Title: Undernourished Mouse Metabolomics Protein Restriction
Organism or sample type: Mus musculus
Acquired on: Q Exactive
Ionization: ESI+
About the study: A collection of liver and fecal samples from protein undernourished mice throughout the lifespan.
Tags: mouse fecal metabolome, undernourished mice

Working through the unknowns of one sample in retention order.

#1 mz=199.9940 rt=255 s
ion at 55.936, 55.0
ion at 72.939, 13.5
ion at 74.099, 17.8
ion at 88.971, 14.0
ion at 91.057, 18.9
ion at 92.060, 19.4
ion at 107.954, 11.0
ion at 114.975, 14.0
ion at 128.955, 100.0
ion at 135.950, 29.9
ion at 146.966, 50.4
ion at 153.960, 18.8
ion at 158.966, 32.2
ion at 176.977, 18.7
Reads as inorganic or metal-containing ion.

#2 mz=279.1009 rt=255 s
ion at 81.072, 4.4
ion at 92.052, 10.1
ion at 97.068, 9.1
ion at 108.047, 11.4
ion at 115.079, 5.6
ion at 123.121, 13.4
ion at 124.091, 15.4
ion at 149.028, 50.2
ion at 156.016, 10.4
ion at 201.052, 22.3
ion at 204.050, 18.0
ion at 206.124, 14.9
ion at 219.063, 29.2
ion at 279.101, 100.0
Ion formula probably C10H19N2O5S+. This spectrum alone may not be enough to confirm it.

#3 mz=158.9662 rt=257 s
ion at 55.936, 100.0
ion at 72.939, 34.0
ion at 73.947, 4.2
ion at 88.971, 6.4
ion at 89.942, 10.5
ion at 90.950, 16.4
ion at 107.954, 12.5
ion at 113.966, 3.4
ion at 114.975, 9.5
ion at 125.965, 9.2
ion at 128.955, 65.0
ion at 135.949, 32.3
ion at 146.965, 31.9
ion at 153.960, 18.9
Reads as inorganic or metal-containing ion.

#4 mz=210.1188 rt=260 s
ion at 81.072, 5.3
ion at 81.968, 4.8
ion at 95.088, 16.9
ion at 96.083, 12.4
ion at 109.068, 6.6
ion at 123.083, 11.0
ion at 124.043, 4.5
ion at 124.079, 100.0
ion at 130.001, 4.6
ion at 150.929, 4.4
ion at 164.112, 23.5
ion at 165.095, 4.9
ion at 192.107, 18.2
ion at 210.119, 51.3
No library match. Formula: undetermined. Precursor loses H2O to 192.107, CH2O2 to 164.112.

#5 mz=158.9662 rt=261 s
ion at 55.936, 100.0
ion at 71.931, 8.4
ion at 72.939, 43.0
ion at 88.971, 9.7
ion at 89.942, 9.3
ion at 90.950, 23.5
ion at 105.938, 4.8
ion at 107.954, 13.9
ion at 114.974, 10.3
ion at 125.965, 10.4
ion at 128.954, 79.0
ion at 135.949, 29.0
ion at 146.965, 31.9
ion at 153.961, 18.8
Reads as inorganic or metal-containing ion.

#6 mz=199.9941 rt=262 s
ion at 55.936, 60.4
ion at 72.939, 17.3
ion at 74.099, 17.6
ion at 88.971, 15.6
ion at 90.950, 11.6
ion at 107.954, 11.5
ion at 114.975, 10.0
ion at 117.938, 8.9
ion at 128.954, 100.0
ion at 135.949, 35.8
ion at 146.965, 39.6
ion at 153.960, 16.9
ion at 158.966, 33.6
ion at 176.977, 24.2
Reads as inorganic or metal-containing ion.

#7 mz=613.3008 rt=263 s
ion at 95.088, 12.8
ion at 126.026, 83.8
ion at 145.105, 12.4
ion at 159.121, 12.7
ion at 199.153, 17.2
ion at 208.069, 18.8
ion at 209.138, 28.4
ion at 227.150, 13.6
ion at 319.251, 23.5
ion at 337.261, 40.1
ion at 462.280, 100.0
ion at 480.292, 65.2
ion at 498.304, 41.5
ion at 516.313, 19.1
Ion formula probably C33H42N4NaO6+. This spectrum alone may not be enough to confirm it.
Peaks: 199.153: C7H20N4NaO+ | 208.069: C7H11N3NaO3+ | 462.280: C31H37NNaO+ | 480.292: C31H39NNaO2+

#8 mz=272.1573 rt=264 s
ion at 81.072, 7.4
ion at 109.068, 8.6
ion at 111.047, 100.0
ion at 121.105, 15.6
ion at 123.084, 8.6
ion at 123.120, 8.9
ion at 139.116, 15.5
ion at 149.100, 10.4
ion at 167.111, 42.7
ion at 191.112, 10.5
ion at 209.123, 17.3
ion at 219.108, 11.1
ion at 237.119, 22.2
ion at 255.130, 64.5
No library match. Formula: undetermined. Precursor loses NH3 to 255.130, H2O + NH3 to 237.119.

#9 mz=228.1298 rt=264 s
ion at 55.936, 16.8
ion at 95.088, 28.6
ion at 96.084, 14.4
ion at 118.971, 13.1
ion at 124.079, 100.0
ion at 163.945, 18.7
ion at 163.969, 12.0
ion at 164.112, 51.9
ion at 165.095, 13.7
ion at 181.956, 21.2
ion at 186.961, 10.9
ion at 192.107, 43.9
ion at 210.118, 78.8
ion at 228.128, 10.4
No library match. Formula: undetermined. Precursor loses H2O to 210.118, 2 H2O to 192.107.

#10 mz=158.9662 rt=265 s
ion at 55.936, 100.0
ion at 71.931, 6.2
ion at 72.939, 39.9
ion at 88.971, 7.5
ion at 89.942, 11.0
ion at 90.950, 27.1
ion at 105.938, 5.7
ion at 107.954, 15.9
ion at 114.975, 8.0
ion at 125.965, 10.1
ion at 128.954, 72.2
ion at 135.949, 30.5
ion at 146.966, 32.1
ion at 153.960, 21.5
Reads as inorganic or metal-containing ion.

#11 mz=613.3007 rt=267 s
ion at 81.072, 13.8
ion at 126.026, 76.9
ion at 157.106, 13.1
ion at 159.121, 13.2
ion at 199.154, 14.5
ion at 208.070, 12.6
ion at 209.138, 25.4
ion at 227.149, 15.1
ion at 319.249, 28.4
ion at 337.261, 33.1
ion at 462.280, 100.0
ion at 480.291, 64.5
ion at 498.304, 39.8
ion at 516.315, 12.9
Ion formula probably C33H42N4NaO6+. This spectrum alone may not be enough to confirm it.
Peaks: 157.106: C4H14N4NaO+ | 199.154: C7H20N4NaO+ | 208.070: C7H11N3NaO3+ | 480.291: C31H39NNaO2+

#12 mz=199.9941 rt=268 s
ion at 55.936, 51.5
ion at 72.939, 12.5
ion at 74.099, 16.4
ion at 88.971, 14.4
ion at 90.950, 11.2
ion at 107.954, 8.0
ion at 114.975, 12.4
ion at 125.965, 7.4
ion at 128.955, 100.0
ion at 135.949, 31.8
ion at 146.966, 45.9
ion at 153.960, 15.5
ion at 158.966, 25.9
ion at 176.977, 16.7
Reads as inorganic or metal-containing ion.

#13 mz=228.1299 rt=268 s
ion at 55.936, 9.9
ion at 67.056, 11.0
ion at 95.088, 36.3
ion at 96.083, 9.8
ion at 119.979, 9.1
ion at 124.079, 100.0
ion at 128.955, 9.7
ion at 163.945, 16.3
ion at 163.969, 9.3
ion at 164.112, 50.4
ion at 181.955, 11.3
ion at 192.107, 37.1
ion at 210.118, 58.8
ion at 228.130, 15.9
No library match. Formula: undetermined. Precursor loses H2O to 210.118, 2 H2O to 192.107.

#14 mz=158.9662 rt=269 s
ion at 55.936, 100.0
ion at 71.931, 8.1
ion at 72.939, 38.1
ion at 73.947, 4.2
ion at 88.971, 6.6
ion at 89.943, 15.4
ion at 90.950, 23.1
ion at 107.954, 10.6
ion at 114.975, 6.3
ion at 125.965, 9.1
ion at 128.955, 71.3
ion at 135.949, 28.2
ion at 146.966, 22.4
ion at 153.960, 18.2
Reads as inorganic or metal-containing ion.

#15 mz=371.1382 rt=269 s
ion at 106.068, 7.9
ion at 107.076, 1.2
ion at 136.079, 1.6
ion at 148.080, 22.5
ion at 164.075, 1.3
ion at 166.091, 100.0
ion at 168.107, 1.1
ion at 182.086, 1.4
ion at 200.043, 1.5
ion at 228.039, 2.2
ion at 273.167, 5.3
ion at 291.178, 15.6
Ion formula probably C18H24KN2O4+. Another ion of the same compound would help confirm this. Much of the strong signal is not assigned to this ion.

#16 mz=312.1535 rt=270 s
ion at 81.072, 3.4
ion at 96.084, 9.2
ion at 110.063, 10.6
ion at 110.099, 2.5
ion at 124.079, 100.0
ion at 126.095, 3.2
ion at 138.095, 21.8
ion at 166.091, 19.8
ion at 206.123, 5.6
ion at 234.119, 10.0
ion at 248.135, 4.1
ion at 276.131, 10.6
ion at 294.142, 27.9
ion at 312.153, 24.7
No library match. Formula: undetermined. Precursor loses H2O to 294.142, 2 H2O to 276.131.

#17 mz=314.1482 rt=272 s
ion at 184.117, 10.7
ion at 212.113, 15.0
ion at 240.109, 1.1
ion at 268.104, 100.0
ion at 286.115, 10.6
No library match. Formula: undetermined. Precursor loses C2H4 to 286.115, C2H6O to 268.104.

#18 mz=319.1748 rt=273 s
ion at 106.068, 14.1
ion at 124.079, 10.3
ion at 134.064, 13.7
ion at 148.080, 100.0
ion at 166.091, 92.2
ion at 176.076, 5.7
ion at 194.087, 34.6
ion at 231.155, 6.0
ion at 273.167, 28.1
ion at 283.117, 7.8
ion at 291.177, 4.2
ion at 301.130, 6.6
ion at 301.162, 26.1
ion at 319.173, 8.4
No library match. Formula: undetermined. Precursor loses H2O to 301.162, CH2O2 to 273.167.

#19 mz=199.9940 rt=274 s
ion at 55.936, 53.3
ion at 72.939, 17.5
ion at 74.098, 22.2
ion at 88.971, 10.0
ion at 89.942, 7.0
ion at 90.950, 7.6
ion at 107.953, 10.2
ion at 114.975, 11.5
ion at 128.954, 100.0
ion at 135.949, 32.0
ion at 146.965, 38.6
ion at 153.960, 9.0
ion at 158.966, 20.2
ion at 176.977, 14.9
Reads as inorganic or metal-containing ion.

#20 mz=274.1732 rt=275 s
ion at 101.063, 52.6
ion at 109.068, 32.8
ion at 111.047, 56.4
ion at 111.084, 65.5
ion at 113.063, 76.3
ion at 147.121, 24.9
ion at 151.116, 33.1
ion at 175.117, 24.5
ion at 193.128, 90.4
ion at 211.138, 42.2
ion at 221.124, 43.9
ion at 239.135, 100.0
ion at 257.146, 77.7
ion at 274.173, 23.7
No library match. Formula: undetermined. Precursor loses NH3 to 257.146, H2O + NH3 to 239.135.

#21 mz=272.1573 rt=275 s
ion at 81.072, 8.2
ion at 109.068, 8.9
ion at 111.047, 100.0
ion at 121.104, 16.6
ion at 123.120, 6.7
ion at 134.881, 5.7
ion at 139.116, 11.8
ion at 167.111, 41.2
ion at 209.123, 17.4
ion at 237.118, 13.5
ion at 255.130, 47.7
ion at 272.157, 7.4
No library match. Formula candidates: C16H19FN3+ 0.34. Precursor loses NH3 to 255.130, H2O + NH3 to 237.118.

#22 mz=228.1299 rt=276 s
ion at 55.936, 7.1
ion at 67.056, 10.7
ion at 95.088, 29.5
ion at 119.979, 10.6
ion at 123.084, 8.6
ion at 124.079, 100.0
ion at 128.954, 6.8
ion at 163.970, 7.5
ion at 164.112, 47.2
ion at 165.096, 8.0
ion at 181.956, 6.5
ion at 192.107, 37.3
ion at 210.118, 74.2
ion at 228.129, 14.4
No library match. Formula: undetermined. Precursor loses H2O to 210.118, 2 H2O to 192.107.

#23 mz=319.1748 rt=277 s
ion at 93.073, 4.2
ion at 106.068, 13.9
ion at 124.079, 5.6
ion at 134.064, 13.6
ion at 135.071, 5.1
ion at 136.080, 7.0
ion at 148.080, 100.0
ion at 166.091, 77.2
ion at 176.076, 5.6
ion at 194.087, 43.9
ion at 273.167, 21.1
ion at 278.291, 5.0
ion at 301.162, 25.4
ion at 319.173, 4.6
Ion formula probably C15H27O7+. Another ion of the same compound would help confirm this. Much of the strong signal is not assigned to this ion.

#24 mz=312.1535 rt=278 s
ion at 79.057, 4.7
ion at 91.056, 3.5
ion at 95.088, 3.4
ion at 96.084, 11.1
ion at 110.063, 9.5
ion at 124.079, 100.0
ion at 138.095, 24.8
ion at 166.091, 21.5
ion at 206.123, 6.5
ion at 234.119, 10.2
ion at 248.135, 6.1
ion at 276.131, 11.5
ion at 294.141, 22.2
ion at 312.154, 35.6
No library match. Formula: undetermined. Precursor loses H2O to 294.141, 2 H2O to 276.131.

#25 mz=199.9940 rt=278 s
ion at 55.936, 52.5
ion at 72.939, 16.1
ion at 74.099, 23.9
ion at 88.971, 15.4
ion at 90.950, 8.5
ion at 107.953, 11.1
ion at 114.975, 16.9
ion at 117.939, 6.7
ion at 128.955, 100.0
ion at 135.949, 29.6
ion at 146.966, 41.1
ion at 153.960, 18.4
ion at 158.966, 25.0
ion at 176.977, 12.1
Reads as inorganic or metal-containing ion.

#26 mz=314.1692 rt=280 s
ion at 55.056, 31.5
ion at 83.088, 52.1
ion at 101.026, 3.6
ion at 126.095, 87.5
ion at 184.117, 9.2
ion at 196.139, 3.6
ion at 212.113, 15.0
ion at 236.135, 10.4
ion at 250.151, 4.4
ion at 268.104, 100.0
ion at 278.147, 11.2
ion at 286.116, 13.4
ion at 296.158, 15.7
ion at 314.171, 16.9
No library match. Formula: undetermined. Precursor loses H2O to 296.158, 2 H2O to 278.147.

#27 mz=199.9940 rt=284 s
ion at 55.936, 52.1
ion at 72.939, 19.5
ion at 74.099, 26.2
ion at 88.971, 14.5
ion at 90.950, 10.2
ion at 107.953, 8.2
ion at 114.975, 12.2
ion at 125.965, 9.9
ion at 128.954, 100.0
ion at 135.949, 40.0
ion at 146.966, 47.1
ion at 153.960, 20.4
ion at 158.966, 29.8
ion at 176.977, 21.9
Reads as inorganic or metal-containing ion.

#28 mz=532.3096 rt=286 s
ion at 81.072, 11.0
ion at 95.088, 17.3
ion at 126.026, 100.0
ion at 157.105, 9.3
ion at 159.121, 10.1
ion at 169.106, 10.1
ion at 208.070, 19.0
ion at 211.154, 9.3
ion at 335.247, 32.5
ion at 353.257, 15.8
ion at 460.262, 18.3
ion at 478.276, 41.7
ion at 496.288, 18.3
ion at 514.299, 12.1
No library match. Formula: undetermined. Precursor loses H2O to 514.299, 2 H2O to 496.288, 3 H2O to 478.276.

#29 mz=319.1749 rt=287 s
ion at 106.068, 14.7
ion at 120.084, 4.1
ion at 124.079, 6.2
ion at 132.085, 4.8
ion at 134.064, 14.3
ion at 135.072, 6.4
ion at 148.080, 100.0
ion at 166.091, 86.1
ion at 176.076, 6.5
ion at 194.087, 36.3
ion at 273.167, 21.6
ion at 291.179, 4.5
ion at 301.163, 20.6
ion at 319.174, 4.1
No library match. Formula: undetermined. Precursor loses H2O to 301.163, CH2O2 to 273.167.
